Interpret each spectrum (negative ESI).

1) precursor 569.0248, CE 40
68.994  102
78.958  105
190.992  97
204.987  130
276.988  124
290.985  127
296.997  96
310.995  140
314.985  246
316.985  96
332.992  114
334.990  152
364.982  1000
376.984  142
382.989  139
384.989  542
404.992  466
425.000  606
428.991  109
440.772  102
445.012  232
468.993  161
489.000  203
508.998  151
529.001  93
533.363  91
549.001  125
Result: Mass differences fit C2H4O2 to 508.998. Tentative formulas, best first: C22H19O14P2-, score 0.46. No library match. Retention time: 393 s.

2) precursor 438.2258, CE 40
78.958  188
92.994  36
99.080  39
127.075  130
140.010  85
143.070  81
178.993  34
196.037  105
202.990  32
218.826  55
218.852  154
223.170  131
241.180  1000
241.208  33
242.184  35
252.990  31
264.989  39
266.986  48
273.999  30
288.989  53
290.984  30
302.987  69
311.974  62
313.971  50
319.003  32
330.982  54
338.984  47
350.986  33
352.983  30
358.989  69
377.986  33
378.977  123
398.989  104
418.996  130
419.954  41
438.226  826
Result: Main product ions: 241.180 C14H25O3-, 78.958 O3P-. Likely the lipid PE 14:0 (C19H38NO8P, [M-H]-). Estimated probability 0.72. Retention time: 394 s.

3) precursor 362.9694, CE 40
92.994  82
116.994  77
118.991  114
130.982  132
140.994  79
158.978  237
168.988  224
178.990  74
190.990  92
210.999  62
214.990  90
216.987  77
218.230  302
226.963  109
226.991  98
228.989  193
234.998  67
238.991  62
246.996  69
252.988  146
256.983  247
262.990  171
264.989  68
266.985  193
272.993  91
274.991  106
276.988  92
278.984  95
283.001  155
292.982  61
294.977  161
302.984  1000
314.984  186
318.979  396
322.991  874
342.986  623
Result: Mass differences fit CO2 to 318.979. Formula: undetermined. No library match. The spectrum may be mixed. Retention time: 394 s.

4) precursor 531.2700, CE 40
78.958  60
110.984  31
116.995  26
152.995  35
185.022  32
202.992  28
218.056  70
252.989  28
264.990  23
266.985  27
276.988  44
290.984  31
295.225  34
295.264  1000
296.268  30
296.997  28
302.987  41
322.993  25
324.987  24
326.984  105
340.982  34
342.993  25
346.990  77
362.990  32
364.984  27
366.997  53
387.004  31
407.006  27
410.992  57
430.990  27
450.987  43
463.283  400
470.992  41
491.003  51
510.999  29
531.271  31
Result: Ion formula probably C24H45NaO9P-. Another ion of the same compound would help confirm this. Estimated probability 0.70. The spectrum may be mixed. Retention time: 395 s.

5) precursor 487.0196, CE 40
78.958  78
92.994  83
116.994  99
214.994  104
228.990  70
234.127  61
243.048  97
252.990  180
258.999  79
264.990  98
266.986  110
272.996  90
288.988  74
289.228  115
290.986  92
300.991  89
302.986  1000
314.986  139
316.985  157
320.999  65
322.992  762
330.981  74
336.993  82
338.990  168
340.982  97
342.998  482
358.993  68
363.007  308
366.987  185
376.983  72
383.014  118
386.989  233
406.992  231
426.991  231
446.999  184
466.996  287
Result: Reads as metal adduct ion. Estimated probability 0.50. Retention time: 395 s.

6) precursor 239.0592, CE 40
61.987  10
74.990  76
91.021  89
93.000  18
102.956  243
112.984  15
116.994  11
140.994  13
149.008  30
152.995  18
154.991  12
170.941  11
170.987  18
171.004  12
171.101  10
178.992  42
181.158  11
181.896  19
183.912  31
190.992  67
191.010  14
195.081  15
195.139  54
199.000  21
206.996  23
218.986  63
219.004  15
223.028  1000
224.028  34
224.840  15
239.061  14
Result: Tentative formulas, best first: C8H15O6S-, score 0.13. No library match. The spectrum may be mixed. Retention time: 395 s.

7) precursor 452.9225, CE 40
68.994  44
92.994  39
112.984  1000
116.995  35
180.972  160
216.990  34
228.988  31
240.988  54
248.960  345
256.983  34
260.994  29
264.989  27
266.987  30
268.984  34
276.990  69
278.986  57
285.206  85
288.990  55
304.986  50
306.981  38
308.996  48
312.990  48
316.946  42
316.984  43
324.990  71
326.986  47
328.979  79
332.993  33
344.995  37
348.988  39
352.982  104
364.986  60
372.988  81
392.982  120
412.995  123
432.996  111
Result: Reads as inorganic or metal-containing ion. A better scan would help confirm this. Estimated probability 0.77. The spectrum may be mixed. Retention time: 396 s.

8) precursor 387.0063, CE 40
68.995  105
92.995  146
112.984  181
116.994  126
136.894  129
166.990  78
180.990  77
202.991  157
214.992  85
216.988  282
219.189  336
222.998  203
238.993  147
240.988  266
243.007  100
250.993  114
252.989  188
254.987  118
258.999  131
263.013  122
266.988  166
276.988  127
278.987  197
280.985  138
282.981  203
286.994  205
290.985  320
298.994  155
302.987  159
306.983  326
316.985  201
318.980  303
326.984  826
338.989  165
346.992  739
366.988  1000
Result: Mass differences fit C2H4O2 to 326.984. Fragment formulas: 338.989 C15H6F3O4S-, 326.984 C13H3F4N2O2S-. Ion formula probably C15H7F4N2O4S-. Estimated probability 0.56. The spectrum may be mixed. Retention time: 396 s.

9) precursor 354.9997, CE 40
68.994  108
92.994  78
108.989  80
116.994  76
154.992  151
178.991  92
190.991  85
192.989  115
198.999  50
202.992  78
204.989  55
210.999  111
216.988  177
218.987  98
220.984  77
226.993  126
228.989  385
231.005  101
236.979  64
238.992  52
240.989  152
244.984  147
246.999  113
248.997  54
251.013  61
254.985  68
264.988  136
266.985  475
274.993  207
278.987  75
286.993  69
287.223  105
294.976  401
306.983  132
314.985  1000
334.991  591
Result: Mass differences fit HF to 334.991, C2H4O2 to 294.976. Ion formula probably C13H5F6O5-. Another ion of the same compound would help confirm this. Estimated probability 0.70. The spectrum may be mixed. Retention time: 396 s.

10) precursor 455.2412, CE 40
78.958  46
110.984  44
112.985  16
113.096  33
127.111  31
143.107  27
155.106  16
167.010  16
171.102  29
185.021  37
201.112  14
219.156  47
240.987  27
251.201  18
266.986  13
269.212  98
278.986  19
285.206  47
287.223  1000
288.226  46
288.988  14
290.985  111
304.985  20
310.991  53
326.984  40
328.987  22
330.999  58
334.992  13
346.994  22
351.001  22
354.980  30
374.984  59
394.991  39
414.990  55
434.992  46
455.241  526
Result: C20H40O9P-; most likely C18H37O7P as [M+CH3COO]-. No structure assigned. Another ion of the same compound would help confirm this. Estimated probability 0.78. The spectrum may be mixed. Retention time: 397 s.

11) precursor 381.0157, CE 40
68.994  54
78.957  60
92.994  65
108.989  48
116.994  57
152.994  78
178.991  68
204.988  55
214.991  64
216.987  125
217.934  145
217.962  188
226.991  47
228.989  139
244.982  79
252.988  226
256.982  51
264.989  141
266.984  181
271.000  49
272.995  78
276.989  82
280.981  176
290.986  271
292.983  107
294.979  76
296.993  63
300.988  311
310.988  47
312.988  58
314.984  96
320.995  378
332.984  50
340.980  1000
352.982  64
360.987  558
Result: Mass differences fit C2H4O2 to 320.995. Tentative formulas, best first: C14H15Cl2O8-, score 0.11. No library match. The spectrum may be mixed. Retention time: 397 s.

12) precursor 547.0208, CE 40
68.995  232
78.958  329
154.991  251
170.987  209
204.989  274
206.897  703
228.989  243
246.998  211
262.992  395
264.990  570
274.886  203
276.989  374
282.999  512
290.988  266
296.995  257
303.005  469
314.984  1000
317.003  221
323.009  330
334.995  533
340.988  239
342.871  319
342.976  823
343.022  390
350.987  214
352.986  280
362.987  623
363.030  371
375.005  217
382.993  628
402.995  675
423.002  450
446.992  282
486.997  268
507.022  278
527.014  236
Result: Mass differences fit HF to 527.014, C2H4O2 to 486.997. Formula: undetermined. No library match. Retention time: 398 s.

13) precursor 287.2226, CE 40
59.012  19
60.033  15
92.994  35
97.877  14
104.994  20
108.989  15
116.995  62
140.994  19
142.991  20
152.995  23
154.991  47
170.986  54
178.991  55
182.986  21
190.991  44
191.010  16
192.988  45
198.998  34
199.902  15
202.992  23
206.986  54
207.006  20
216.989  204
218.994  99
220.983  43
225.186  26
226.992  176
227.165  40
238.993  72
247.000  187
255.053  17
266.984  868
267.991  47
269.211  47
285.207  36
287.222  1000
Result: Ion formula probably C16H31O4-. Another ion of the same compound would help confirm this. The spectrum may be mixed. Retention time: 398 s.

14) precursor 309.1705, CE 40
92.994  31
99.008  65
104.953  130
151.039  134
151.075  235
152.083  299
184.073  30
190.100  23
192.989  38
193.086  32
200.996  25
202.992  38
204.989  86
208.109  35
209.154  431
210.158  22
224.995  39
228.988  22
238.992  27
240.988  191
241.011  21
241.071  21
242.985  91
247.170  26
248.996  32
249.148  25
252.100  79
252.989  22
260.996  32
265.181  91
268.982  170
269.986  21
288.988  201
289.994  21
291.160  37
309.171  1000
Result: Assigned ions: 209.154 C13H21O2-, 151.075 C9H11O2-. C17H25O5-; most likely C17H26O5 as [M-H]-. No structure assigned. Estimated probability 0.87. The spectrum may be mixed. Retention time: 399 s.

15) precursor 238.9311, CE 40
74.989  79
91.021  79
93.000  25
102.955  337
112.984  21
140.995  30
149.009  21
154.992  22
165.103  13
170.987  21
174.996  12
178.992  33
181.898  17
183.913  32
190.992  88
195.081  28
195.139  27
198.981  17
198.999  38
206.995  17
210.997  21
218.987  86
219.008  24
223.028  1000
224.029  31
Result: Probably not a sample metabolite as such: salt cluster ion, C3H3O6ClNa3-. A better scan would help confirm this. Estimated probability 0.92. The spectrum may be mixed. Retention time: 399 s.

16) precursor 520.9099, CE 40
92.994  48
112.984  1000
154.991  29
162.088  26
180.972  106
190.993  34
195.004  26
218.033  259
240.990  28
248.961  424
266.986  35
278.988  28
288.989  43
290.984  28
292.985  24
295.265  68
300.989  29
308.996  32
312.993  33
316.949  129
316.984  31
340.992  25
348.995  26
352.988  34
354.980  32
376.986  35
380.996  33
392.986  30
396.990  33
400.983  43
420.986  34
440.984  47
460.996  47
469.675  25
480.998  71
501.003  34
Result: Reads as inorganic or metal-containing ion. Estimated probability 0.80. The spectrum may be mixed. Retention time: 400 s.

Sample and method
Sample origin: Edwardsiella tarda
MS platform: Agilent 6470A
This injection: strain: ATCC 15947; time: 5 h; medium: M9 minimal medium; treatment: exogenous L-arginine; material: Bacterial cells; chromatography: Normal phase; Agilent ZORBAX Eclipse Plus C18 (100 x 2.1 mm, 3.5 µm)
Study: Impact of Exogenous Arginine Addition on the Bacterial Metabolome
